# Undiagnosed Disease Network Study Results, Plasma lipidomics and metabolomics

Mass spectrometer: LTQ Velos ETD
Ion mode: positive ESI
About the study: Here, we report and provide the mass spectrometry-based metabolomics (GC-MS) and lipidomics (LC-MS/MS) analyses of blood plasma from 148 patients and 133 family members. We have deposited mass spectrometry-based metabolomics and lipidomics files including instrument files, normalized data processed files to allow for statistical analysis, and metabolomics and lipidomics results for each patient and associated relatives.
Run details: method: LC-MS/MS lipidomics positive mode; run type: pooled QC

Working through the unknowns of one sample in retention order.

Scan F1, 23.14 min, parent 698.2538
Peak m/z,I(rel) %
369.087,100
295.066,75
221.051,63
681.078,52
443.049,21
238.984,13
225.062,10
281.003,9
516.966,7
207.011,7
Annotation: Likely siloxane background ion. A better scan would help confirm this. Confidence 0.93.

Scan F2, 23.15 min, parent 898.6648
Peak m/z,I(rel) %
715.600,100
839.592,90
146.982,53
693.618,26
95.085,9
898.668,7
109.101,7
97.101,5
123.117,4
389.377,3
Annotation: Tentatively the lipid PC O-44:6 (C52H94NO7P, [M+Na]+). Confidence 0.67.
Fragment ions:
95.085 C7H11+
97.101 C7H13+
109.101 C8H13+
146.982 C2H5NaO4P+
839.592 C49H85NaO7P+ (C3H9N lost)
898.668 precursor

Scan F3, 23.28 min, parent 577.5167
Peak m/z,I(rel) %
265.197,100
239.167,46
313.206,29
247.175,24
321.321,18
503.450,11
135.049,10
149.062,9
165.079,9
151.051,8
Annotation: The ion is C37H69O4+. A better scan would help confirm this.

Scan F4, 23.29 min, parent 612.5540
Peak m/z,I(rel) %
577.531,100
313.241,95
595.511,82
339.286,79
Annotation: The ion is C37H74NO5+. A better scan would help confirm this.

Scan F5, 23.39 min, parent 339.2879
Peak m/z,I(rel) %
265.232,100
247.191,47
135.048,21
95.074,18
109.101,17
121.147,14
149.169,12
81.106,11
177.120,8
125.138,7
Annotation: The ion is C21H39O3+. A better scan would help confirm this. Much of the strong signal is not assigned to this ion.

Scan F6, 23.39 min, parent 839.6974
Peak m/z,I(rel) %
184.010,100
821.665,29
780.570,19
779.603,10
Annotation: Ion formula probably C49H96N2O6P+. A better scan would help confirm this.

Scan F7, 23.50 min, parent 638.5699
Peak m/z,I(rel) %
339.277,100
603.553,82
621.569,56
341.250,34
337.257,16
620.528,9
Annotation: Ion formula probably C39H76NO5+. Likely class: Glycerolipids. Confidence 0.87.

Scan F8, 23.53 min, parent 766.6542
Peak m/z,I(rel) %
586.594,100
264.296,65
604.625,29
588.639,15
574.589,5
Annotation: The ion is C46H88NO7+. A better scan would help confirm this.

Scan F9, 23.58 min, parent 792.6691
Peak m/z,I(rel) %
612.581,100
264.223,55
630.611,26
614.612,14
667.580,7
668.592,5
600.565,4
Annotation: Likely the lipid HexCer 42:2;O2 (C48H91NO8, [M+H-H2O]+). A better scan would help confirm this. Confidence 0.76.
Fragment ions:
612.581 C42H76O2+•
630.611 C46H78+•

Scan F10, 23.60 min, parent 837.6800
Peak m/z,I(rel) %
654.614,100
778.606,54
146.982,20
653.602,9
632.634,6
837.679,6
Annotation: Likely the lipid SM 42:1;O2 (C47H95N2O6P, [M+Na]+). Confidence 0.87.
Fragment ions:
146.982 C2H5NaO4P+
654.614 C42H81NNaO2+
778.606 C44H86NNaO6P+ (C3H9N lost)
837.679 precursor

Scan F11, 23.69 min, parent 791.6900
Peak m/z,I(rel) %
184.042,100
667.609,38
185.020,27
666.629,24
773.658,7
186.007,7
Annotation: Ion formula probably C45H94N2O6P+. What was isolated is the M+2 isotope of that ion.

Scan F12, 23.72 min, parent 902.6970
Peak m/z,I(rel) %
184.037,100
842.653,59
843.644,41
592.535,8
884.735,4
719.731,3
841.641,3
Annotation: Likely the lipid PC O-46:7 (C54H96NO7P, [M+H]+). A better scan would help confirm this. Confidence 0.71.
Fragment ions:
184.037 C4H11NO5P+
842.653 C52H91O6P+•

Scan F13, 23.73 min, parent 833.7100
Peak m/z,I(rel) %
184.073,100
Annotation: Tentatively the lipid SM 42:0;O3 (C47H97N2O7P, [M+H]+). Confidence 0.58.
Fragment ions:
184.073 C5H15NO4P+

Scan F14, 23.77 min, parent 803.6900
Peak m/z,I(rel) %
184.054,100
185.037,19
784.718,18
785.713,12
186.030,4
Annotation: Ion formula probably C46H94N2O6P+. What was isolated is the M+2 isotope of that ion.

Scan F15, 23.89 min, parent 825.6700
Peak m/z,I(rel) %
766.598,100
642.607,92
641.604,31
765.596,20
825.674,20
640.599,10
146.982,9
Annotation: Likely the lipid SM 41:1;O2 (C46H93N2O6P, [M+Na]+). What was isolated is the M+2 isotope of that ion. Confidence 0.74.

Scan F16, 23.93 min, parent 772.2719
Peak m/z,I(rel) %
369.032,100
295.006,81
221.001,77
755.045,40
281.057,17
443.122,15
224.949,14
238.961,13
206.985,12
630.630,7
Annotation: Likely siloxane background ion. A better scan would help confirm this. Confidence 0.93.

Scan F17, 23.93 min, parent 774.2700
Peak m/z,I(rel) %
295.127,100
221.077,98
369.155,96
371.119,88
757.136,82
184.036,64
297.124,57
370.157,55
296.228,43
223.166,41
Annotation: Likely siloxane background ion. A better scan would help confirm this. Confidence 0.93.

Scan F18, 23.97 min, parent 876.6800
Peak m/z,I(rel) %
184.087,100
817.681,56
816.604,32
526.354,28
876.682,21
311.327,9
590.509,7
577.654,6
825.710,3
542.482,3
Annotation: Ion formula probably C52H95NO7P+. A better scan would help confirm this. Confidence 0.76.
Fragment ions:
184.087 C13H12O+•
816.604 C49H85O7P+•
817.681 C51H94O5P+ (CHNO2 lost)
876.682 precursor

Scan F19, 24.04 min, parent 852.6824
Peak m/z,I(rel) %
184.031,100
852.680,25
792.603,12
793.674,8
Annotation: Likely the lipid PC O-42:4 (C50H94NO7P, [M+H]+). A better scan would help confirm this. Confidence 0.82.
Fragment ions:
792.603 C47H85O7P+•
852.680 precursor

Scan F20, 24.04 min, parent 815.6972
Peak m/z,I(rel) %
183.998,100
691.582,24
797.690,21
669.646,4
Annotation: Ion formula probably C47H96N2O6P+. A better scan would help confirm this. Much of the strong signal is not assigned to this ion.

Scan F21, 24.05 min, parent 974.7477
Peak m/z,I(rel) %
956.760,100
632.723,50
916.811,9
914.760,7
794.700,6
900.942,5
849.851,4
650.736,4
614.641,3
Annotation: Ion formula probably C54H104NO13+. A better scan would help confirm this. Much of the strong signal is not assigned to this ion.

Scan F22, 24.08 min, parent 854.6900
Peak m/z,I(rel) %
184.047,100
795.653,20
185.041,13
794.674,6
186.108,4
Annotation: Ion formula probably C50H95NO7P+. What was isolated is the M+2 isotope of that ion.

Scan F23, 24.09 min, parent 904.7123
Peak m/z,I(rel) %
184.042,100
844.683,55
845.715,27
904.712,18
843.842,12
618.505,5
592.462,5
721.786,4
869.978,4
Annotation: Ion formula probably C54H99NO7P+. A better scan would help confirm this.

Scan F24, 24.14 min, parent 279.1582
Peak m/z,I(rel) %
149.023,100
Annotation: Likely formula C16H22O4 ([M+H]+, ion C16H23O4+). Likely class: Benzene and substituted derivatives. Confidence 0.77.
Fragment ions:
149.023 C8H5O3+
Candidates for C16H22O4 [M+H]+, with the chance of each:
Dibutyl phthalate, CCCCOC(=O)c1ccccc1C(=O)OCCCC, p=0.27
Diisobutyl phthalate, CC(C)COC(=O)c1ccccc1C(=O)OCC(C)C, p=0.07
Octyl hydrogen phthalate, CCCCCCCCOC(=O)c1ccccc1C(=O)O, p=0.07
other, p=0.59

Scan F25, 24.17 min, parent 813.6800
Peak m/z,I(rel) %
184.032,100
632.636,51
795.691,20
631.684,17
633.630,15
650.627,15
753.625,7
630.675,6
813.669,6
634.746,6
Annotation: Ion formula probably C47H94N2O6P+. A better scan would help confirm this.

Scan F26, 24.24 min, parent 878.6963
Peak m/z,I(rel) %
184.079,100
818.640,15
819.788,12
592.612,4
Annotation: Ion formula probably C52H97NO7P+. A better scan would help confirm this. Much of the strong signal is not assigned to this ion.

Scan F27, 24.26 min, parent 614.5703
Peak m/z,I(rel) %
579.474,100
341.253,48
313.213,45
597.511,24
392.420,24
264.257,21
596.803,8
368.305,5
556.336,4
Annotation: Ion formula probably C37H76NO5+. A better scan would help confirm this.

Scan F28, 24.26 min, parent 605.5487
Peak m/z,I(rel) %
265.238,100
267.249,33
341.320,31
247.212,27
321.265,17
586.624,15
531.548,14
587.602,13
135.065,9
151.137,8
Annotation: Ion formula probably C39H73O4+. A better scan would help confirm this.

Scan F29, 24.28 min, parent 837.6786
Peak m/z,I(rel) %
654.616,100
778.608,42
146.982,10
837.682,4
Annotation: Likely the lipid SM 42:1;O2 (C47H95N2O6P, [M+Na]+). Confidence 0.83.
Fragment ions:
146.982 C2H5NaO4P+
778.608 C44H86NNaO6P+ (C3H9N lost)
837.682 precursor

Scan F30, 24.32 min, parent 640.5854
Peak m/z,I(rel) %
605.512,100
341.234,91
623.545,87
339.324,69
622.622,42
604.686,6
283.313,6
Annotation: Ion formula probably C39H78NO5+.

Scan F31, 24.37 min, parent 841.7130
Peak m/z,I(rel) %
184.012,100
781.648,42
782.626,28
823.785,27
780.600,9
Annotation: Ion formula probably C49H98N2O6P+. A better scan would help confirm this. Confidence 0.70.
Fragment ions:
781.648 C47H90O6P+ (C2H8N2 lost)

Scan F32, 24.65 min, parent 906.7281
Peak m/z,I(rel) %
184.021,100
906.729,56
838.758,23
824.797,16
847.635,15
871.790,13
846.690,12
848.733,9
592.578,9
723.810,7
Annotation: Ion formula probably C54H101NO7P+. A better scan would help confirm this. Much of the strong signal is not assigned to this ion.

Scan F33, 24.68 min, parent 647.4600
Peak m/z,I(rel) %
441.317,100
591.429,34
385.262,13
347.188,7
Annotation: Ion formula probably C42H64O3P+. A better scan would help confirm this.

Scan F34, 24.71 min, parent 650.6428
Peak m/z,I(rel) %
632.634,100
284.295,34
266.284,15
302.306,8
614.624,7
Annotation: Tentatively the lipid Cer 42:1;O2 (C42H83NO3, [M+H]+). Confidence 0.67.
Fragment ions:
266.284 C18H36N+
284.295 C18H38NO+
302.306 C18H40NO2+
614.624 C42H80NO+ (2 H2O lost)
632.634 C42H82NO2+ (H2O lost)
